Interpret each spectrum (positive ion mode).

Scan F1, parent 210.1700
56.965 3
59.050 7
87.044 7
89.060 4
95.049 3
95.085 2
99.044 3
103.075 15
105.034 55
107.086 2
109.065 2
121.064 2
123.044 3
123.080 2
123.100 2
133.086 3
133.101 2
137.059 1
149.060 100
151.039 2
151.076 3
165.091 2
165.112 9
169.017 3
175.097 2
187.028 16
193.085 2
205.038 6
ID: Best ion formula, uncertain: C9H24NO4+. This spectrum alone may not be enough to confirm it. Much of the strong signal is not assigned to this ion. tR 0.8 min.

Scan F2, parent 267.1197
71.049 2 C4H7O+
73.029 9 C3H5O2+
81.070 2 C6H9+
85.065 2 C5H9O+
87.044 3 C4H7O2+
89.060 8 C4H9O2+
95.049 2 C6H7O+
95.086 2 C7H11+
99.044 2 C5H7O2+
101.060 2 C5H9O2+
109.065 2 C7H9O+
125.060 2 C7H9O2+
133.086 2 C6H13O3+
195.123 2 C8H19O5+ loss of C4HNa
203.001 2
205.990 3
207.064 2 C9H12NaO4+ loss of C3H8O
209.079 3 C9H14NaO4+ loss of C3H6O
209.118 3 C12H17O3+ loss of H3NaO2
224.001 2
225.109 3 C10H18NaO4+ loss of C2H2O
225.955 3
226.015 2
239.150 2
243.966 12
248.971 2
261.018 2
267.120 100 C12H20NaO5+ precursor
ID: C12H20NaO5+; most likely C12H20O5 as [M+Na]+. No structure assigned. tR 0.8 min.

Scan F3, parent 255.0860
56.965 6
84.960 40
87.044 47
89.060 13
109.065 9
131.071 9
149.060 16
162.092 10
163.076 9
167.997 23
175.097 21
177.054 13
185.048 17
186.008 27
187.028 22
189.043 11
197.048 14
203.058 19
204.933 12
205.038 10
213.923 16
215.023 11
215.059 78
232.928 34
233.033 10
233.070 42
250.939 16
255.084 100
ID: Best ion formula, uncertain: C10H16NaO6+. This scan alone may not settle the call. Much of the strong signal is not assigned to this ion. tR 0.7 min.

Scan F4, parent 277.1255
56.965 3
69.071 2
81.070 3
84.960 3
87.044 2
93.070 3
95.049 5 C6H7O+
97.065 2
99.044 4
107.086 2
109.065 4
137.060 2
151.075 3
165.092 3
179.107 4
183.102 3
191.060 3
195.102 4
207.102 4
213.923 10
219.054 13
225.112 4
235.169 19
243.087 3
255.906 2
259.115 100 C10H20NaO6+ loss of H2O
260.118 12
277.126 90 C10H22NaO7+ precursor
ID: C10H22NaO7+; most likely C10H22O7 as [M+Na]+. No structure assigned. This scan alone may not settle the call. tR 0.7 min.

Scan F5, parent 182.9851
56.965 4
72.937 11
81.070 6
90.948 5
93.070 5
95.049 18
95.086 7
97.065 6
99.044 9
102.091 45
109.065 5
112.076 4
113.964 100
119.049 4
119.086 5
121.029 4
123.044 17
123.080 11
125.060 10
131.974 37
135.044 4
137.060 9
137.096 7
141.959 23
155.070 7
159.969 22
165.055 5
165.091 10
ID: Likely iron adduct ion: FeC5H7N2O2+. tR 0.7 min.

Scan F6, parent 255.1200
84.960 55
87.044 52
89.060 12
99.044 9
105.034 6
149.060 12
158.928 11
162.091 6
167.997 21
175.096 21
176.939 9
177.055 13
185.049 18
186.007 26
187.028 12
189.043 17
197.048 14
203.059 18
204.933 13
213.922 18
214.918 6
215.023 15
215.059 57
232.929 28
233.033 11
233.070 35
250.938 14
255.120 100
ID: Best ion formula, uncertain: C11H20NaO5+. This scan alone may not settle the call. Much of the strong signal is not assigned to this ion. tR 0.7 min.

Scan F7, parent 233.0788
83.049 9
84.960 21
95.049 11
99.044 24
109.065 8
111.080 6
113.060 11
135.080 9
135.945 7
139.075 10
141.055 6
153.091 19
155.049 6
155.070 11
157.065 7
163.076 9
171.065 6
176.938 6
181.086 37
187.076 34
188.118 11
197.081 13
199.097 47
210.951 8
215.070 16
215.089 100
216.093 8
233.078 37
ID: Best ion formula, uncertain: C11H14NaO4+. Another ion of the same compound would help confirm this. tR 0.7 min.

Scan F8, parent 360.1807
82.117 3
83.008 3
105.034 42 C7H5O+
149.060 14 C9H9O2+
157.083 4
163.076 100 C10H11O2+
164.079 15
167.070 3
175.932 3
177.019 3
199.056 3
215.059 12 C12H9NO3+•
233.070 4
264.256 3
280.189 3
316.967 3
ID: [M+NH4]+ of C20H22O5; best candidate, uncertain: Di(propylene glycol) dibenzoate, CC(COCC(C)OC(=O)c1ccccc1)OC(=O)c1ccccc1. Class: Benzene and substituted derivatives. tR 0.8 min.
Chance of each structure for C20H22O5 [M+NH4]+: Di(propylene glycol) dibenzoate, CC(COCC(C)OC(=O)c1ccccc1)OC(=O)c1ccccc1: 61%; 2-(2-benzoyloxypropoxy)propyl benzoate, CC(COC(=O)c1ccccc1)OCC(C)OC(=O)c1ccccc1: 14%; 2-(1-benzoyloxypropan-2-yloxy)propyl benzoate, CC(COC(=O)c1ccccc1)OC(C)COC(=O)c1ccccc1: 6%; 3-(3-benzoyloxypropoxy)propyl benzoate, O=C(OCCCOCCCOC(=O)c1ccccc1)c1ccccc1: 4%; other: 15%

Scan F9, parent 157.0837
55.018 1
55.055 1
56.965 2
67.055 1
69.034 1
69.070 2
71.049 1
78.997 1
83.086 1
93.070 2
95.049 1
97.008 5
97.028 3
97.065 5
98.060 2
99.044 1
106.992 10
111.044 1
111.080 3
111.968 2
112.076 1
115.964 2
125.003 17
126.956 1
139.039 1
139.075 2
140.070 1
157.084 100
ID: Best ion formula, uncertain: C6H14NaO3+. tR 0.7 min.

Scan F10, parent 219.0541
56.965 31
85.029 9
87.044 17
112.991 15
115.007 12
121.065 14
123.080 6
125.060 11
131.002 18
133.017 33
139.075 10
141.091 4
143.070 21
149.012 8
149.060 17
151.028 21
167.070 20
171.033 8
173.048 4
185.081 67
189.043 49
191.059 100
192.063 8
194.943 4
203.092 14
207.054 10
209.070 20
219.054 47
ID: Likely calcium adduct ion: CaC7H15O5+. This scan alone may not settle the call. tR 0.7 min.

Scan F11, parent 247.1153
84.960 3
85.065 3
86.060 4
89.024 2
95.086 2
97.065 2
98.060 2
99.044 6 C5H7O2+
109.065 4
121.101 2
124.087 2
125.060 2
127.076 3
149.097 2
155.107 6 C9H15O2+ loss of H5NaO4
167.107 8
184.097 13
185.100 2
185.118 8
201.043 4
202.108 3
215.089 100 C8H16NaO5+ loss of CH4O
216.093 10
219.054 3
229.039 1
247.115 52 C9H20NaO6+ precursor
ID: Best ion formula, uncertain: C9H20NaO6+. This scan alone may not settle the call. tR 0.8 min.

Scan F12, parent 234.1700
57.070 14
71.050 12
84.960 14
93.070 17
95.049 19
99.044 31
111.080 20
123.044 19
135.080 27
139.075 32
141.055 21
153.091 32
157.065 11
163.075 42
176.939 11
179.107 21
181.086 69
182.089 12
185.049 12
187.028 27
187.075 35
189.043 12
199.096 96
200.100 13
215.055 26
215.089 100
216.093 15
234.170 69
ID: C11H24NO4+; most likely C11H20O4 as [M+NH4]+. No structure assigned. Much of the strong signal is not assigned to this ion. tR 0.8 min.

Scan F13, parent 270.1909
69.034 3
69.070 3
70.065 6
81.070 3
84.959 4
87.044 44 C4H7O2+
95.086 3
99.044 2
151.074 3
153.055 3
167.070 7
169.050 3
175.097 100 C8H15O4+ loss of C3H13NO2
176.100 9
191.071 2
193.107 8 C8H17O5+ loss of C3H11NO
201.044 10
207.065 2
219.054 3
223.060 3
229.002 7
229.039 9
230.023 2
235.096 3
239.089 6
247.012 3
247.050 6
253.106 3
ID: Best ion formula, uncertain: C11H28NO6+. tR 0.8 min.

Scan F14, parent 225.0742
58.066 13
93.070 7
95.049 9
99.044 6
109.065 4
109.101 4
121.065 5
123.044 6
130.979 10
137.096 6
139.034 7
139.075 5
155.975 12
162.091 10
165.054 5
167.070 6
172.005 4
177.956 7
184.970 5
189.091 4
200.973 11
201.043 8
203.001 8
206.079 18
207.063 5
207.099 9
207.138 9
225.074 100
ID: Best ion formula, uncertain: C9H14NaO5+. This scan alone may not settle the call. tR 0.7 min.

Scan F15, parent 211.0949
56.965 2
81.070 2
87.044 4 C4H7O2+
89.060 2
95.049 4
95.086 2
97.992 1
99.044 2
105.034 59 C7H5O+
106.037 5
109.065 2
109.101 2
123.044 6 C7H7O2+ loss of C4H8O2
123.080 1
125.059 1
126.055 2
149.060 100 C9H9O2+ loss of C2H6O2
150.063 11
151.039 2
151.076 2
167.070 4 C9H11O3+ loss of C2H4O
187.028 3
189.007 4
189.043 2
193.085 3
207.018 2
211.094 38 C11H15O4+ precursor
ID: [M+H]+ of C11H14O4; a weak lead is 2-(2-Hydroxyethoxy)ethyl benzoate, O=C(OCCOCCO)c1ccccc1 or something close to it. Class: Benzene and substituted derivatives. tR 0.7 min.
Chance of each structure for C11H14O4 [M+H]+: 2-(2-Hydroxyethoxy)ethyl benzoate, O=C(OCCOCCO)c1ccccc1: 43%; other: 57%

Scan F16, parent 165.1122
59.050 100 C3H7O+
60.053 4
77.060 1
89.060 23 C4H9O2+ loss of C3H8O2
90.063 1
103.075 50 C5H11O2+ from *CCOCCOC
104.079 3
105.033 2
133.086 2
ID: [M+H]+ of C7H16O4, probably Triethylene glycol monomethyl ether, COCCOCCOCCO. Class: Organooxygen compounds. tR 0.8 min.
Chance of each structure for C7H16O4 [M+H]+: Triethylene glycol monomethyl ether, COCCOCCOCCO: 75%; other: 25%

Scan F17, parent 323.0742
123.044 14 C7H7O2+
185.042 67 C6H10NaO5+
187.027 10
239.978 7
252.718 6
323.073 100 C13H16NaO8+ precursor
ID: C13H16NaO8+; most likely C13H16O8 as [M+Na]+. No structure assigned. tR 0.8 min.
Chance of each structure for C13H16O8 [M+Na]+: 1-(4-Hydroxybenzoyl)glucose, O=C(OC1OC(CO)C(O)C(O)C1O)c1ccc(O)cc1: 30%; other: 70%

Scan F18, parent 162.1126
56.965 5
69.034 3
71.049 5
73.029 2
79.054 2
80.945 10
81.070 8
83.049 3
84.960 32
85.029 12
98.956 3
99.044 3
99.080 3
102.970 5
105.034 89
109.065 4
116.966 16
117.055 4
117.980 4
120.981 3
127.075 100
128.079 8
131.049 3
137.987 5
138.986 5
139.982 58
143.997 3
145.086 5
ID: C7H16NO3+; most likely C7H12O3 as [M+NH4]+. No structure assigned. Much of the strong signal is not assigned to this ion. tR 0.7 min.

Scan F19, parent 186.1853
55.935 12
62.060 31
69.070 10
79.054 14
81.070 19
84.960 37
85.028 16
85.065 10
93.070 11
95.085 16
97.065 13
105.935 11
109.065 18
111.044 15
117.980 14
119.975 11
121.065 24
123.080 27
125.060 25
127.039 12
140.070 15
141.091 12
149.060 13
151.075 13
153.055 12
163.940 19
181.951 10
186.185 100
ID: C11H24NO+; most likely C11H23NO as [M+H]+. No structure assigned. Much of the strong signal is not assigned to this ion. tR 0.7 min.

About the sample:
Organism: Homo sapiens
Mass spectrometer: Q Exactive
Sample metadata: extract: ethanol-water (9:1); material: arm skin swab; time: day 4; method: C18 reverse phase, positive ESI, Q Exactive
